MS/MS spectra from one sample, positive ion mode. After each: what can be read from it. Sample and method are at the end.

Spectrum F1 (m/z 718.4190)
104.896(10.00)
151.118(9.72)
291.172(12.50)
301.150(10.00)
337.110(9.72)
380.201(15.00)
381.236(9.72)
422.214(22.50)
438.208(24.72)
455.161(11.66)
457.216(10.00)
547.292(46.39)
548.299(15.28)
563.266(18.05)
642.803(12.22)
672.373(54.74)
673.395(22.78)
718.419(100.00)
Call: Neutral losses: CH3NO to 673.395. No formula scored well. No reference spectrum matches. Eluted at 230 s.

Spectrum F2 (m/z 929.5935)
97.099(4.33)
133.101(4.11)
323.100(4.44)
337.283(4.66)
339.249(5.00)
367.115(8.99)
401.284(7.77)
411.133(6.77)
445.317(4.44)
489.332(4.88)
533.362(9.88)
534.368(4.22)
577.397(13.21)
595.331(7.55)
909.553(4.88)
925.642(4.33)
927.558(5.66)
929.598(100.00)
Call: Small ions: 133.101 C10H13+. No formula scored well. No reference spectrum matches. Eluted at 463 s.

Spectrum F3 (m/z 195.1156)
82.989(100.00) (H4O3P+)
95.085(4.72) (C7H11+)
105.033(5.63)
121.101(4.17)
139.053(18.87) (C4H12O3P+ loss of C4H8)
159.111(15.06)
172.973(4.35)
174.091(6.17)
180.119(5.81)
Call: Ion C8H20O3P+, likely [M+H]+ of C8H19O3P; structure open. A better scan would help confirm this. Estimated probability 0.89. Eluted at 260 s.
Ranked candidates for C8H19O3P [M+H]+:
- dibutyl hydrogen phosphite, CCCCOP(O)OCCCC (0.10)
- not listed (0.90)

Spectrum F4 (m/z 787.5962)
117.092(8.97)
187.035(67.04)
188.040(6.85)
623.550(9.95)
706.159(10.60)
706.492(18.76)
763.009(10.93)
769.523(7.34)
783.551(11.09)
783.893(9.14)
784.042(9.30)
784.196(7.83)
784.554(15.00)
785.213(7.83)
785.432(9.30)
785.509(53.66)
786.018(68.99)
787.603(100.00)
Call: Small ions: 117.092 C6H13O2+. No formula scored well. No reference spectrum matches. Eluted at 633 s.

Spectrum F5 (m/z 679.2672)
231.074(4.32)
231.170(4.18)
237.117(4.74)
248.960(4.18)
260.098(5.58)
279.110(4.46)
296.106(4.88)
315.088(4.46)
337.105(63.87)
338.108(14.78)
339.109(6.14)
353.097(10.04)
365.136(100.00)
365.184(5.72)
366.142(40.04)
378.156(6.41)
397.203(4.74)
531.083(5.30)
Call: Ranked ion formulas (unconfirmed): C27H43N4O16+ 0.34. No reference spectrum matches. Eluted at 269 s.

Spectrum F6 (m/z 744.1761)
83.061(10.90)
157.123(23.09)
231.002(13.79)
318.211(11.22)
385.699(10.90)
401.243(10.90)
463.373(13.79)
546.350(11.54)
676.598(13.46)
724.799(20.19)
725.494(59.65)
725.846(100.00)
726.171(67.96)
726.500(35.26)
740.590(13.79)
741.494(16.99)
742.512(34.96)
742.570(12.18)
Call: Small ions: 157.123 C9H17O2+, 83.061 C4H7N2+. No formula scored well. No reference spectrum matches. Eluted at 651 s.

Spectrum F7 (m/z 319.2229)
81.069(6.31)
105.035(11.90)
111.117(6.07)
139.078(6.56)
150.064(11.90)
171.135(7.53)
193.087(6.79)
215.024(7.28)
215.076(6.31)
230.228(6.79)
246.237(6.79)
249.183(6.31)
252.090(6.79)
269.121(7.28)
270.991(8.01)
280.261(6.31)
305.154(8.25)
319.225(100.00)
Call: Best ion formula, uncertain: C18H32NaO3+. This ion alone may not settle the call. Eluted at 284 s.

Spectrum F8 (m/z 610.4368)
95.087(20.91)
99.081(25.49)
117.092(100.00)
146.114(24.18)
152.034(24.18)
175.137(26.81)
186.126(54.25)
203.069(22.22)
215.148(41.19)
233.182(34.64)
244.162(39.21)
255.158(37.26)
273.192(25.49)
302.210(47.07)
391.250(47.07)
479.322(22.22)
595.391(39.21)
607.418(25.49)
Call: Small ions: 99.081 C6H11O+. No formula scored well. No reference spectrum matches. Eluted at 445 s.

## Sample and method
Sample origin: Homo sapiens
Instrument: maXis
Sample: material: feces
Title: Danone fermentation study
